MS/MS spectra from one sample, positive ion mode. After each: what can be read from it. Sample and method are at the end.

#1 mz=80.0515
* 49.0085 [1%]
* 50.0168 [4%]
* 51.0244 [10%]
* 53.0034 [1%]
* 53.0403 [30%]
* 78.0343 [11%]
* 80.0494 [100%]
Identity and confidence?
The ion is C5H6N+. tR 12.5 min.

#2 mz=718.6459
* 355.2992 [5%] [C25H39O+]
* 384.3256 [42%] [C26H42NO+]
* 401.3521 [35%] [C26H45N2O+]
* 665.5963 [100%] [C44H77N2O2+ (loss of 2 H2O + NH3)]
* 683.6048 [22%] [C44H79N2O3+ (loss of H2O + NH3)]
* 701.6169 [41%] [C44H81N2O4+ (loss of NH3)]
What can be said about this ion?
Likely formula C44H80N2O4 ([M+NH4]+, ion C44H84N3O4+). tR 12.5 min.
Chance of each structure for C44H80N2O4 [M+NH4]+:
- CCCCCCC(O)CCCCCCCCCCC(=O)NCc1cccc(CNC(=O)CCCCCCCCCCC(O)CCCCCC)c1 0.30
- CCCCCCC(O)CCCCCCCCCCC(=O)NCc1ccc(CNC(=O)CCCCCCCCCCC(O)CCCCCC)cc1 0.08
- other 0.62

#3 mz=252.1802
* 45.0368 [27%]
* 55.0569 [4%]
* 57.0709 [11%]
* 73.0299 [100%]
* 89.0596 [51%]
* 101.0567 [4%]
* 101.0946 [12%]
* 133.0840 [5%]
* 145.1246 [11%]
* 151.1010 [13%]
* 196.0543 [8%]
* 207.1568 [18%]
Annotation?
The ion is C11H26NO5+. This ion alone may not settle the call. Some main peaks are unassigned, so the spectrum may be mixed. tR 12.5 min.

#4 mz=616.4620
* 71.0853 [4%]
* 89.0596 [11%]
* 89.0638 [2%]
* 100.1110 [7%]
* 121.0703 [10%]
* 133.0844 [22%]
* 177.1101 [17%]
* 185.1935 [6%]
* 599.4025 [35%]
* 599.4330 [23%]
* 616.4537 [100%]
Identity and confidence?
Precursor loses NH3 to 599.4330. Small ions: 100.1110 C6H14N+, 89.0596 C4H9O2+, 71.0853 C5H11+. Commonly read as 89.0596 (polyethylene glycol unit), though other structures fit. Formula: undetermined. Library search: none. tR 12.5 min.

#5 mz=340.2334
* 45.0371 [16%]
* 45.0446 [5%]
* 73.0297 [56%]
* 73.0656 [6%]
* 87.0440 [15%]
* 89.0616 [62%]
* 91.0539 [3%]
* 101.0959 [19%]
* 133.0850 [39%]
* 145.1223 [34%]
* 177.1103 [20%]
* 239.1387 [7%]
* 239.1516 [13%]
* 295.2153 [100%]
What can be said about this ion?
Ion formula probably C15H34NO7+. This spectrum alone may not be enough to confirm it. Some main peaks are unassigned, so the spectrum may be mixed. tR 12.6 min.

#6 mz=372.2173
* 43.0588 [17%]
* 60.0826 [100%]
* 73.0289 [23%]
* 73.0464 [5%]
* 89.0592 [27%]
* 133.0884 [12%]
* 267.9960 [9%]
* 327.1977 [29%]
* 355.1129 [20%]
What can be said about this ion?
The ion is C22H30NO4+. This ion alone may not settle the call. Some main peaks are unassigned, so the spectrum may be mixed. tR 12.6 min.

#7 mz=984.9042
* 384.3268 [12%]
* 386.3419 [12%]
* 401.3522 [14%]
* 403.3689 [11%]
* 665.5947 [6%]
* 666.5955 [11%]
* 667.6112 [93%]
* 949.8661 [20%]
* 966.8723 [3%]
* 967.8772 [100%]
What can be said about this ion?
Precursor loses NH3 to 967.8772, H2O + NH3 to 949.8661. Formula: undetermined. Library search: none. tR 12.6 min.

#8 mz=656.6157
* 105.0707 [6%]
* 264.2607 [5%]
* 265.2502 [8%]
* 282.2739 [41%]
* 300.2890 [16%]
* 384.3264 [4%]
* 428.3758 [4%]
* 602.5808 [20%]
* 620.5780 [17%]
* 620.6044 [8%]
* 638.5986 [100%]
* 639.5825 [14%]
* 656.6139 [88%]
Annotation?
Ion formula probably C40H82NO5+. This scan alone may not settle the call. tR 12.7 min.

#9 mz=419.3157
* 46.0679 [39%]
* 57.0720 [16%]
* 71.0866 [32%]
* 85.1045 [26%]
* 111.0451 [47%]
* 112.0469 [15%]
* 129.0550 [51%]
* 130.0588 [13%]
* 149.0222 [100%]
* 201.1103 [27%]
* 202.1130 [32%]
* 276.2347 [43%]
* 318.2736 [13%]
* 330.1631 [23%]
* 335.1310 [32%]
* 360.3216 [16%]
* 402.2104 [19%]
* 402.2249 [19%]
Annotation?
The ion is C26H43O4+. tR 12.8 min.

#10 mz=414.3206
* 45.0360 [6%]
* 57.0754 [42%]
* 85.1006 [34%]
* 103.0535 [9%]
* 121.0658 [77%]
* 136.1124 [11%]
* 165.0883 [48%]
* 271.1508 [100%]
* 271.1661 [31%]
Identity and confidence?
Ion formula probably C23H44NO5+. tR 12.8 min.

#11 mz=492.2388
* 91.0553 [7%] [C7H7+]
* 105.0709 [21%] [C8H9+]
* 107.0498 [26%] [C7H7O+]
* 121.0648 [12%] [C8H9O+]
* 133.0647 [31%] [C9H9O+]
* 145.0650 [24%] [C10H9O+]
* 147.0818 [8%]
* 159.0809 [13%] [C11H11O+]
* 163.0752 [49%] [C10H11O2+]
* 177.0919 [7%] [C11H13O2+]
* 189.0901 [9%] [C12H13O2+]
* 207.1017 [7%] [C12H15O3+]
* 251.1054 [11%] [C17H15O2+]
* 277.1255 [7%]
* 325.1414 [17%] [C20H21O4+]
* 339.1620 [7%] [C24H21NO+•]
* 475.1994 [7%]
* 492.2366 [100%] [precursor]
What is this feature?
Likely formula C29H30O6 ([M+NH4]+, ion C29H34NO6+). tR 12.9 min.
Chance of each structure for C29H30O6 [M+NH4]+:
- c1ccc(OCC2CO2)c(Cc2cccc(Cc3ccccc3OCC3CO3)c2OCC2CO2)c1 0.09
- CC(c1ccc(OCC2CO2)cc1)(c1ccc(OCC2CO2)cc1)c1ccc(OCC2CO2)cc1 0.06
- c1cc(OCC2CO2)ccc1Cc1ccc(Cc2ccc(OCC3CO3)cc2)c(OCC2CO2)c1 0.04
- other 0.81

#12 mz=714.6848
* 105.0700 [8%] [C8H9+]
* 386.3398 [58%] [C26H44NO+]
* 403.3659 [24%] [C26H47N2O+]
* 414.3694 [43%]
* 415.3826 [3%]
* 431.3983 [19%] [C28H51N2O+]
* 669.5951 [4%]
* 669.6243 [9%]
* 669.6498 [3%]
* 696.6317 [5%]
* 697.6588 [100%] [C46H85N2O2+ (loss of NH3)]
* 714.6933 [4%] [precursor]
Identity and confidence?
Likely formula C46H84N2O2 ([M+NH4]+, ion C46H88N3O2+). tR 13.1 min.
Chance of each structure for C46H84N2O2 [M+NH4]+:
- CCCCCCCCCCCCCCCCCCCC(=O)NCc1cccc(CNC(=O)CCCCCCCCCCCCCCCCC)c1 (in silico) 0.16
- other 0.84

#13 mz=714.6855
* 105.0693 [8%] [C8H9+]
* 386.3400 [60%] [C26H44NO+]
* 403.3685 [22%] [C26H47N2O+]
* 414.3704 [43%] [C28H48NO+]
* 415.3723 [3%]
* 431.3959 [16%]
* 669.6254 [17%] [C44H81N2O2+ (loss of C2H7N)]
* 696.6451 [13%]
* 697.6565 [100%] [C46H85N2O2+ (loss of NH3)]
Identity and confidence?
Likely formula C46H84N2O2 ([M+NH4]+, ion C46H88N3O2+). tR 13.2 min.
Chance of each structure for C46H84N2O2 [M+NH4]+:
- CCCCCCCCCCCCCCCCCCCC(=O)NCc1cccc(CNC(=O)CCCCCCCCCCCCCCCCC)c1 (in silico) 0.16
- other 0.84

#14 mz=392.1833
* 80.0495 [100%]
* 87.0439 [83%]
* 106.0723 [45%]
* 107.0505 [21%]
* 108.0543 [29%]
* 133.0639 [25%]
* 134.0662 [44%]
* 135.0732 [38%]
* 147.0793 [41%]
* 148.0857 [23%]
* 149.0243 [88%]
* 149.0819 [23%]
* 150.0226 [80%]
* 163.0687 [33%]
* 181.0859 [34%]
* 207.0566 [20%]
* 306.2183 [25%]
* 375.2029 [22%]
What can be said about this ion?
Small ions: 87.0439 C4H7O2+, 80.0495 C5H6N+. Formula: undetermined. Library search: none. tR 13.5 min.

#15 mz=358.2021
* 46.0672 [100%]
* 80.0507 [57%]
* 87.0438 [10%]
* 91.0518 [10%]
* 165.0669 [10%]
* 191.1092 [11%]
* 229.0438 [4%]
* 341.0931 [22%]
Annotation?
Ion formula probably C21H28NO4+. tR 13.5 min.

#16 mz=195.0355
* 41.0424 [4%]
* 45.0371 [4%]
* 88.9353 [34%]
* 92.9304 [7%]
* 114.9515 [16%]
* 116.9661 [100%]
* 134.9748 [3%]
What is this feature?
Reads as inorganic or metal-containing ion. tR 13.5 min.

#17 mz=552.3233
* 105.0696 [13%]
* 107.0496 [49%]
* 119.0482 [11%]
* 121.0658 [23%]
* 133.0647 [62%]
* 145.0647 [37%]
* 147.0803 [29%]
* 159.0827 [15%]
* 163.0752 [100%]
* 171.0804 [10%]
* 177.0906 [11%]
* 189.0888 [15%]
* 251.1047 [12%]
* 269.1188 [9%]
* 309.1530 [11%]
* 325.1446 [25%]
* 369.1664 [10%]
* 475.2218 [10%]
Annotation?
Small ions: 121.0658 C8H9O+, 107.0496 C7H7O+, 105.0696 C8H9+. Formula: undetermined. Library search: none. tR 13.5 min.

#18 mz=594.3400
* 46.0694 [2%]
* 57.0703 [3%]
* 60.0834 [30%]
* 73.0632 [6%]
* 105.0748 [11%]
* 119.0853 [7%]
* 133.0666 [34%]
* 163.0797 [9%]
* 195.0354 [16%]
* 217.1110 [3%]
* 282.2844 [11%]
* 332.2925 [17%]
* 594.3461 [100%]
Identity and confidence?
Small ions: 119.0853 C9H11+, 57.0703 C4H9+. Formula: undetermined. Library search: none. tR 13.5 min.

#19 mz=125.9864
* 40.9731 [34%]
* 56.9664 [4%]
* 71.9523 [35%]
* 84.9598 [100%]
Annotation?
Reads as inorganic or metal-containing ion. tR 14.1 min.

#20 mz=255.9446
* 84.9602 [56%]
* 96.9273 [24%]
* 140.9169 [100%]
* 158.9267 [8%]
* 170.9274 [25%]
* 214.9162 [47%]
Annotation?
Reads as inorganic or metal-containing ion. tR 14.1 min.

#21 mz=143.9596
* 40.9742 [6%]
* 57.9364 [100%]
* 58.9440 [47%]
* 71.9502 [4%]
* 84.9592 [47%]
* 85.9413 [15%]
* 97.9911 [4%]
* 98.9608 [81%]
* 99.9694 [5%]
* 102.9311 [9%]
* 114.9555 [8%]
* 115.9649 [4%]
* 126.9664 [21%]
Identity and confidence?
Reads as inorganic or metal-containing ion. tR 14.1 min.

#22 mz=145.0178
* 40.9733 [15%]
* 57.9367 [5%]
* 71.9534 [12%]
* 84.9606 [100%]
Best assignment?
Reads as inorganic or metal-containing ion. tR 14.2 min.

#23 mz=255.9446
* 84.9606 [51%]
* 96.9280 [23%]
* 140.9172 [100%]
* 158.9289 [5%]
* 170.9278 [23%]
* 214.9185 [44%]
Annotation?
Reads as inorganic or metal-containing ion. tR 14.2 min.

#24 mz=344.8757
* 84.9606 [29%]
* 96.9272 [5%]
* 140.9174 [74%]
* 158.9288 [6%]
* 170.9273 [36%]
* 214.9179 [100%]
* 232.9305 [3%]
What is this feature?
Reads as inorganic or metal-containing ion. tR 14.2 min.

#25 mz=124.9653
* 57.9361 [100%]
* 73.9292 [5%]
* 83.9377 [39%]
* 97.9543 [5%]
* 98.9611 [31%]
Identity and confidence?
Reads as inorganic or metal-containing ion. tR 14.2 min.

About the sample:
Mass spectrometer: TripleTOF 5600
Study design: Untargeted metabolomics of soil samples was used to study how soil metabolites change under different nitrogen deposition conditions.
Run details: method: positive mode, TripleTOF 5600; run type: pooled QC
Study: Nitrogen deposition soil samples
Keywords: untargeted soil metabolomics
